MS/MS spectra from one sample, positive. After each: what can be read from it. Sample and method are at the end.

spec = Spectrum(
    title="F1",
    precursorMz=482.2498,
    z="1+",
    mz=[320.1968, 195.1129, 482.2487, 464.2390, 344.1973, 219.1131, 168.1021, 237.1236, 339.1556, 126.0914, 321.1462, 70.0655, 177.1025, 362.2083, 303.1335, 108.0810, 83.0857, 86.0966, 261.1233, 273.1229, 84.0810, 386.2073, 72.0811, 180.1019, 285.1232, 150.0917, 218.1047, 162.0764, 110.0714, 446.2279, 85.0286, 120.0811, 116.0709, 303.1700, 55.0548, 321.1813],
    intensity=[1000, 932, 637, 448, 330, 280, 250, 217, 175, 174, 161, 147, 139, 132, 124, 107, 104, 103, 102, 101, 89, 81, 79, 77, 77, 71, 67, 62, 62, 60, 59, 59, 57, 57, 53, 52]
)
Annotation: Mass differences fit H2O to 464.2390, C6H10O5 to 320.1968. By mass alone: 120.0811 C8H10N+, 108.0810 C7H10N+, 86.0966 C5H12N+, 85.0286 C4H5O2+, 84.0810 C5H10N+, 83.0857 C6H11+, 72.0811 C4H10N+, 70.0655 C4H8N+. Ranked ion formulas (unconfirmed): C23H36N3O8+ 0.50. If right, neutral C23H35N3O8, [M+H]+. RT = 2.4 min

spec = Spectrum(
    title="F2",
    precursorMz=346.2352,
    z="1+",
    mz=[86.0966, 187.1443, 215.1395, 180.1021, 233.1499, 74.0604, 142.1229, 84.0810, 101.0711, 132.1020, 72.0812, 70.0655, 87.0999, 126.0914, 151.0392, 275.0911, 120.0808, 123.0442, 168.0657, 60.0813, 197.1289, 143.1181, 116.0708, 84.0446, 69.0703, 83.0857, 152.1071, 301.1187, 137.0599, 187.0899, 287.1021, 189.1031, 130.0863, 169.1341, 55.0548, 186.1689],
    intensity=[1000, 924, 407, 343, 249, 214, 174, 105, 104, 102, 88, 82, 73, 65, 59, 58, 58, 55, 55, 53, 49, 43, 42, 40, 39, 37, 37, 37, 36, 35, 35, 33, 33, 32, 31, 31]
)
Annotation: [M+H]+ of C16H31N3O5; a weak lead is Thr-Leu-Ile, CCC(C)C(NC(=O)C(CC(C)C)NC(=O)C(N)C(C)O)C(=O)O or something close to it. Likely class: Polypeptides. RT = 2.3 min.
Possible structures for C16H31N3O5 [M+H]+ (probability): Thr-Ile-Ile, CCC(C)C(NC(=O)C(NC(=O)C(N)C(C)O)C(C)CC)C(=O)O: 0.13; Thr-Ile-Leu, CCC(C)C(NC(=O)C(N)C(C)O)C(=O)NC(CC(C)C)C(=O)O: 0.07; Thr-Leu-Ile, CCC(C)C(NC(=O)C(CC(C)C)NC(=O)C(N)C(C)O)C(=O)O: 0.05; not listed: 0.75

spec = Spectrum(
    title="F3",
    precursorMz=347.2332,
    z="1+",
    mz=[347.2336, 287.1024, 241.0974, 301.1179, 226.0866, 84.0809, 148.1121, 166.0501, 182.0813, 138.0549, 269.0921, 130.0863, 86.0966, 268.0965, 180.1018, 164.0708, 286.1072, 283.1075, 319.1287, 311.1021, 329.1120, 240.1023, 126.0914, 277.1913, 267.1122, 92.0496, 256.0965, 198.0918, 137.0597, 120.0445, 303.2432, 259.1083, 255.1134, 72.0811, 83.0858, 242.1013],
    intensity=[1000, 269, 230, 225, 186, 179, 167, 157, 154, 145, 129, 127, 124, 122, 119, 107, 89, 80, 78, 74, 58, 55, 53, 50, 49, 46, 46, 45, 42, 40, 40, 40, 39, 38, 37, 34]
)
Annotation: Mass differences fit CO2 to 303.2432. By mass alone: 148.1121 C10H14N+, 92.0496 C6H6N+, 86.0966 C5H12N+, 84.0809 C5H10N+, 83.0858 C6H11+, 72.0811 C4H10N+. Often a marker: 86.0966 (leucine or isoleucine immonium), 84.0809 (lysine or pipecolate immonium); isomers are possible. RT = 2.4 min

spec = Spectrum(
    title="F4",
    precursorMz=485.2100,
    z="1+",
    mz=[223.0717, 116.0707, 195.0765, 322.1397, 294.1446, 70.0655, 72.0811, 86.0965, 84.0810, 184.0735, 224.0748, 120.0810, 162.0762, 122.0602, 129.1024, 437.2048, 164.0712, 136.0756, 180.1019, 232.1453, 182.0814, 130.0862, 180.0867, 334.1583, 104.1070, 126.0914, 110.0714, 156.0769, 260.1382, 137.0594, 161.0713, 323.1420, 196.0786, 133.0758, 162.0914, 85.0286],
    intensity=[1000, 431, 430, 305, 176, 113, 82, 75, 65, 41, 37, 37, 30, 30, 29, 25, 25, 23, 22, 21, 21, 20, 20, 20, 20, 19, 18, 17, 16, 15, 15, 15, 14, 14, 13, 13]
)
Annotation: By mass alone: 116.0707 C5H10NO2+, 86.0965 C5H12N+, 84.0810 C5H10N+, 72.0811 C4H10N+, 70.0655 C4H8N+. Ranked ion formulas (unconfirmed): C26H33N2O5S+ 0.11. RT = 2.2 min

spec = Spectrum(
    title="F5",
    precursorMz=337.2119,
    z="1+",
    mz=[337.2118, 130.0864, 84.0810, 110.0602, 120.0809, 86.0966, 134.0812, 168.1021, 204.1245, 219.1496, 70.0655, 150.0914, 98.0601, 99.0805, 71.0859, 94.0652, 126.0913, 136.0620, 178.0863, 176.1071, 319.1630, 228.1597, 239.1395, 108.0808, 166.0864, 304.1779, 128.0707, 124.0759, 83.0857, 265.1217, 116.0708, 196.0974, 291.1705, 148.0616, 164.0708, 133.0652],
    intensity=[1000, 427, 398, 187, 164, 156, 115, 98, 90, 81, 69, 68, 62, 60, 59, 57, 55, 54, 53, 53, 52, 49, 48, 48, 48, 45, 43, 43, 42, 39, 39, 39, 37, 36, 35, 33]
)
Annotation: Best ion formula, uncertain: C18H29N2O4+. This spectrum alone may not be enough to confirm it. RT = 2.4 min

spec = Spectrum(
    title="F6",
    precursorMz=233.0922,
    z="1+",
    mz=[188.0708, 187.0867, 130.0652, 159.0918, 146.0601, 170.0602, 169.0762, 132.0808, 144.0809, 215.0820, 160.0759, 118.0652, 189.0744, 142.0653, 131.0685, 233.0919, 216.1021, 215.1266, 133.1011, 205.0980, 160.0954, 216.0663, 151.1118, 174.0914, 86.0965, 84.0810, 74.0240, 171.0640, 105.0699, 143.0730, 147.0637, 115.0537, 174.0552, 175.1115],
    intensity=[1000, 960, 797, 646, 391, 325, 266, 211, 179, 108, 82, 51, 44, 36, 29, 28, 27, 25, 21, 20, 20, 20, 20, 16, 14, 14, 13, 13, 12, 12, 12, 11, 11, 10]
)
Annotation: Mass differences fit CH3NO to 188.0708, CH2O2 to 187.0867, CH2O2 + H2O to 169.0762, C2H2O3 to 159.0918. [M+H]+ of C12H12N2O3; best candidate, uncertain: O=CNC(Cc1c[nH]c2ccccc12)C(=O)O. Likely class: Carboxylic acids and derivatives. RT = 2.5 min.
Possible structures for C12H12N2O3 [M+H]+ (probability): O=CNC(Cc1c[nH]c2ccccc12)C(=O)O: 0.54; not listed: 0.46

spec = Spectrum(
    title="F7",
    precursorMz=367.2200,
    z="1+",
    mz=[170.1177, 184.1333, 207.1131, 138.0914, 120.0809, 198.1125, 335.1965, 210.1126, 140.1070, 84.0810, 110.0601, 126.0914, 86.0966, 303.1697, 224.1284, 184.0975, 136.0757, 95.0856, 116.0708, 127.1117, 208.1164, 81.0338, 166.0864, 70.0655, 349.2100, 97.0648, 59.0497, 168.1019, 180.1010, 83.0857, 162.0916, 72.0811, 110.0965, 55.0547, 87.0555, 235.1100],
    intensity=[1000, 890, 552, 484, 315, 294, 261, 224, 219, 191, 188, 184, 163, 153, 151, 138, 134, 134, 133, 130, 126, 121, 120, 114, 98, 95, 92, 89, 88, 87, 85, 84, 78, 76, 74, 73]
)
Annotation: By mass alone: 120.0809 C8H10N+, 116.0708 C5H10NO2+, 95.0856 C7H11+, 86.0966 C5H12N+, 84.0810 C5H10N+, 83.0857 C6H11+, 70.0655 C4H8N+, 59.0497 C3H7O+. Often a marker: 120.0809 (phenylalanine immonium), 86.0966 (leucine or isoleucine immonium), 84.0810 (lysine or pipecolate immonium); isomers are possible. Ranked ion formulas (unconfirmed): C19H31N2O5+ 0.41. RT = 2.5 min

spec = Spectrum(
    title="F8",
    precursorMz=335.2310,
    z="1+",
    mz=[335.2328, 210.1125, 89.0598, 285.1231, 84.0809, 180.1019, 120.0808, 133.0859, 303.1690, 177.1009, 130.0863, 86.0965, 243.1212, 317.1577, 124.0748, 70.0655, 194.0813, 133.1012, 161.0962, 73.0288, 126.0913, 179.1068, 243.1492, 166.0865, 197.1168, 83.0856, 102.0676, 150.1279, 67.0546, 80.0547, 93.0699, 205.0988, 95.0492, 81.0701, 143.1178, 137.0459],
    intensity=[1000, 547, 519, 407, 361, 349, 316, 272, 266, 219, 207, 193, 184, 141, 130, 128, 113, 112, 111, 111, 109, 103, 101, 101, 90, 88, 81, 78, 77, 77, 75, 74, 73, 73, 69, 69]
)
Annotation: By mass alone: 150.1279 C10H16N+, 120.0808 C8H10N+, 89.0598 C4H9O2+, 86.0965 C5H12N+, 84.0809 C5H10N+, 83.0856 C6H11+, 73.0288 C3H5O2+, 70.0655 C4H8N+. Often a marker: 120.0808 (phenylalanine immonium), 89.0598 (polyethylene glycol unit), 86.0965 (leucine or isoleucine immonium); isomers are possible. RT = 2.5 min

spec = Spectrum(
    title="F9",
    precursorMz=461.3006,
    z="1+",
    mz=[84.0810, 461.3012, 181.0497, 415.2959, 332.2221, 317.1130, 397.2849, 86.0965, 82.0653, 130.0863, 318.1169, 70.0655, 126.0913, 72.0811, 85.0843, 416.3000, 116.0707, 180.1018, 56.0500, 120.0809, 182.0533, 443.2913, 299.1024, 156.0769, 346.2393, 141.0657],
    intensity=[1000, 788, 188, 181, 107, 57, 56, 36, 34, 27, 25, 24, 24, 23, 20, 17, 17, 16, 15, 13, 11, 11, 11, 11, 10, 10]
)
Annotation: Mass differences fit CH2O2 to 415.2959. Best ion formula, uncertain: C26H41N2O5+. This scan alone may not settle the call. RT = 2.5 min

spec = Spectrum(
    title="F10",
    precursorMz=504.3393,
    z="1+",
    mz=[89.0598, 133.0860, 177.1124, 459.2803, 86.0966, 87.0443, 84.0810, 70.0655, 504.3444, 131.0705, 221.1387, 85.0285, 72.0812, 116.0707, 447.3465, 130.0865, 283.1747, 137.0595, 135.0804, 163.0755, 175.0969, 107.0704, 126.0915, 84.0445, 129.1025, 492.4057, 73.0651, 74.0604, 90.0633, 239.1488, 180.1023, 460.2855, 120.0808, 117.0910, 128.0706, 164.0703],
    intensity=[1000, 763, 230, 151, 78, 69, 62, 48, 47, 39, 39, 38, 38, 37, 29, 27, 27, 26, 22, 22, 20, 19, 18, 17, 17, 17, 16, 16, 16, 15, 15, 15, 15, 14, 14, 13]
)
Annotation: Mass differences fit C2H7N to 459.2803. [M+NH4]+ of C22H46O11; best candidate, uncertain: CCOCCOCCOCCOCCOCCOCCOCCOCCOCCOCCO. Likely class: Organooxygen compounds. RT = 2.2 min.
Possible structures for C22H46O11 [M+NH4]+ (probability): CCOCCOCCOCCOCCOCCOCCOCCOCCOCCOCCO: 0.62; OCCOCCOCCOCCOCCCCOCCOCCOCCOCCOCCO: 0.03; not listed: 0.35

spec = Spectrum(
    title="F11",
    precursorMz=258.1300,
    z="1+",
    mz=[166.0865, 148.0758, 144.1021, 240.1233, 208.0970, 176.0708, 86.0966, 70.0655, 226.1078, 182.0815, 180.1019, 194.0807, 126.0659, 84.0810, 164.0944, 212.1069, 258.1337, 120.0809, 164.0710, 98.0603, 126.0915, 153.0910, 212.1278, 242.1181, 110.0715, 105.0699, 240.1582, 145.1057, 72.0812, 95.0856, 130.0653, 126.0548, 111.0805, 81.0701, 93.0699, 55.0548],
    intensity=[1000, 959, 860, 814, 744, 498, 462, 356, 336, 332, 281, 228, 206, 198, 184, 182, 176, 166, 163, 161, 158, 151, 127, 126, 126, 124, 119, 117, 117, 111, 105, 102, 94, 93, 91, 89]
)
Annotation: By mass alone: 130.0653 C9H8N+, 120.0809 C8H10N+, 105.0699 C8H9+, 95.0856 C7H11+, 86.0966 C5H12N+, 84.0810 C5H10N+, 72.0812 C4H10N+, 70.0655 C4H8N+. Often a marker: 120.0809 (phenylalanine immonium), 86.0966 (leucine or isoleucine immonium), 84.0810 (lysine or pipecolate immonium); isomers are possible. RT = 2.4 min

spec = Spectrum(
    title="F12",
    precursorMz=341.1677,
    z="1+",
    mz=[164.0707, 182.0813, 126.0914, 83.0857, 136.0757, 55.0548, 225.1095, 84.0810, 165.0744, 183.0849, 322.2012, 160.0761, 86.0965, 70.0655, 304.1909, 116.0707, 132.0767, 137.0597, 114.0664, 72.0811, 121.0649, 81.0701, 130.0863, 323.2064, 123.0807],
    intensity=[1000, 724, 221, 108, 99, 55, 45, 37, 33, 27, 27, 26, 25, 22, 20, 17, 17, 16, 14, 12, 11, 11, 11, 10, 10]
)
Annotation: By mass alone: 83.0857 C6H11+, 55.0548 C4H7+. RT = 2.5 min

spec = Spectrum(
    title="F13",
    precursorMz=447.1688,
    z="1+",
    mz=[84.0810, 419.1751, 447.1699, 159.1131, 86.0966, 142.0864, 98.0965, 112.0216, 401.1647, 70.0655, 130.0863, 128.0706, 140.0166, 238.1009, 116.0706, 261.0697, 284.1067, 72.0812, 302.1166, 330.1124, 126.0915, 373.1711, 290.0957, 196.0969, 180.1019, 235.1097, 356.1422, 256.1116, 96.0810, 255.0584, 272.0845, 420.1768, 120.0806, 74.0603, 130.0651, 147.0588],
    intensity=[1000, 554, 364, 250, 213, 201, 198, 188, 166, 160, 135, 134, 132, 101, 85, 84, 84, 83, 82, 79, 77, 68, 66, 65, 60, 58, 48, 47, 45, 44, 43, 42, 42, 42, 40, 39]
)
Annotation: Mass differences fit CO to 419.1751, CH2O2 to 401.1647. By mass alone: 116.0706 C5H10NO2+, 98.0965 C6H12N+, 86.0966 C5H12N+, 84.0810 C5H10N+, 72.0812 C4H10N+, 70.0655 C4H8N+. Often a marker: 86.0966 (leucine or isoleucine immonium), 84.0810 (lysine or pipecolate immonium), 70.0655 (proline immonium); isomers are possible. Ranked ion formulas (unconfirmed): C21H27N4O5S+ 0.19. RT = 2.4 min

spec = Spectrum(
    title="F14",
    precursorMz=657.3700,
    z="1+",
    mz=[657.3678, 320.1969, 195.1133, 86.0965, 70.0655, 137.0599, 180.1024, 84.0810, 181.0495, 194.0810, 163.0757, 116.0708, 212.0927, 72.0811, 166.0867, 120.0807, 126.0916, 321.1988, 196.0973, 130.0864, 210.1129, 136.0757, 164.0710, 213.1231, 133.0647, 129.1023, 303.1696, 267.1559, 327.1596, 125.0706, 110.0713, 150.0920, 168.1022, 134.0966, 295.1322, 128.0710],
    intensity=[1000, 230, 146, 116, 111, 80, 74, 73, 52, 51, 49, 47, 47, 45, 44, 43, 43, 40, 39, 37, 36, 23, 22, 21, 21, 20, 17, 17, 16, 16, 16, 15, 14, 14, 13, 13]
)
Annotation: By mass alone: 150.0920 C9H12NO+, 134.0966 C9H12N+, 120.0807 C8H10N+, 116.0708 C5H10NO2+, 86.0965 C5H12N+, 84.0810 C5H10N+, 72.0811 C4H10N+, 70.0655 C4H8N+. Often a marker: 120.0807 (phenylalanine immonium), 86.0965 (leucine or isoleucine immonium), 84.0810 (lysine or pipecolate immonium); isomers are possible. RT = 2.5 min

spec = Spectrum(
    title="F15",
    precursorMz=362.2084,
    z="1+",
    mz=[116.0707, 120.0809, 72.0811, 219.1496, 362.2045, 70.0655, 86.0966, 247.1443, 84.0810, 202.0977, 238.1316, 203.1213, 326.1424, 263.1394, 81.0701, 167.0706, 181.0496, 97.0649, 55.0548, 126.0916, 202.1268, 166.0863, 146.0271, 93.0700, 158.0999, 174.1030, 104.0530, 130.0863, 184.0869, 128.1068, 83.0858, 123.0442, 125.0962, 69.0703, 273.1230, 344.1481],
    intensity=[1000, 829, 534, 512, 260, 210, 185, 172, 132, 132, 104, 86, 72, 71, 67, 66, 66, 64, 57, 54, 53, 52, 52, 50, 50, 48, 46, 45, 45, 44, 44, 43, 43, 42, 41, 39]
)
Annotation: By mass alone: 120.0809 C8H10N+, 116.0707 C5H10NO2+, 86.0966 C5H12N+, 84.0810 C5H10N+, 81.0701 C6H9+, 72.0811 C4H10N+, 70.0655 C4H8N+, 55.0548 C4H7+. Often a marker: 120.0809 (phenylalanine immonium), 86.0966 (leucine or isoleucine immonium), 70.0655 (proline immonium); isomers are possible. Ranked ion formulas (unconfirmed): C17H33NO5P+ 0.46. RT = 2.3 min

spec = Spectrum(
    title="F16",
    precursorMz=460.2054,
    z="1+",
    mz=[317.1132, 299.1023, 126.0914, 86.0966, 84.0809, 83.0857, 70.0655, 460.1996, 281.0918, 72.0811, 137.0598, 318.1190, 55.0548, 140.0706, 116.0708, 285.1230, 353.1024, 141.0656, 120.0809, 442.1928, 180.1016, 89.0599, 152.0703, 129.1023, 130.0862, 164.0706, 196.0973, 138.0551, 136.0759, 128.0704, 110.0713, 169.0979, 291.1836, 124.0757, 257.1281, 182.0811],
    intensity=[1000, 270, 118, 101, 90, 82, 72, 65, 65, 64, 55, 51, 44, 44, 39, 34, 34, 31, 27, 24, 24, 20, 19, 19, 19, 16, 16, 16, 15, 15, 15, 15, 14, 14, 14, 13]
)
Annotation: By mass alone: 86.0966 C5H12N+, 84.0809 C5H10N+, 83.0857 C6H11+, 72.0811 C4H10N+, 70.0655 C4H8N+. Ranked ion formulas (unconfirmed): C21H31N3NaO7+ 0.09; C23H30N3O7+ 0.08. RT = 2.4 min

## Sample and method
Organism or sample type: Homo sapiens
Acquired on: Q Exactive
Preparation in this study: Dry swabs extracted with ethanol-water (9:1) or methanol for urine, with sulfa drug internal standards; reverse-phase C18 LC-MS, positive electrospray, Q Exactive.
Run details: clinical group: healthy; method: C18 positive ESI, Q Exactive; extract: ethanol-water (9:1); material: feces
Study: Amerindians UrbanizationGradient
